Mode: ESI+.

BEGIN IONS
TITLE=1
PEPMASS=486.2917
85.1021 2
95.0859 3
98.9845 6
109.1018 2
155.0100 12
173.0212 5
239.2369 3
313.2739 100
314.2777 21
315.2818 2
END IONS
Tentatively the lipid LPG 16:0 (C22H45O9P, [M+H]+). What was isolated is the M+1 isotope of that ion. RT = 434 s

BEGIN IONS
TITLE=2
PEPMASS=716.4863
184.0732 100 C5H15NO4P+
185.0750 12
713.4333 8
714.4745 6
716.4827 23 C38H71NO9P+ precursor
END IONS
Probably PS O-32:3, C38H70NO9P, as [M+H]+. RT = 518 s

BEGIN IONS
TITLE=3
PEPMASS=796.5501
184.0735 100 C5H15NO4P+
185.0800 8
195.0029 11
780.5775 5
794.6002 3
END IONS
Ion C44H79NO9P+, likely [M+H]+ of C44H78NO9P; structure open. RT = 564 s

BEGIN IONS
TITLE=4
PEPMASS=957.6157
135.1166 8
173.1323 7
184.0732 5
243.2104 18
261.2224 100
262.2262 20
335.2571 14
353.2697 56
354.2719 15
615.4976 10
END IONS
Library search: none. No formula scored well. By mass alone: 173.1323 C13H17+, 135.1166 C10H15+. RT = 574 s

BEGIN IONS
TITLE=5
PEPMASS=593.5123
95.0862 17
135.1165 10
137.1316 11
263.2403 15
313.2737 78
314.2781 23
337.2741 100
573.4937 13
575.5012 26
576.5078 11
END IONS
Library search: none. Candidate ion formulas, none certain: C35H70NaO5+ (43% of fragment height). Neutral losses: H2O to 575.5012. By mass alone: 135.1165 C10H15+, 95.0862 C7H11+. RT = 607 s

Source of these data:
Source given for the study: food metagenome
Instrument: maXis
Preparation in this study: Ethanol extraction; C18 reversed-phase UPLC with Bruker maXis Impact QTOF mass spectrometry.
Material: food
Extract: ethanol
Method: C18 RP-UPLC, Bruker maXis Impact QTOF
Study: ONR - Human Diet - QTOF
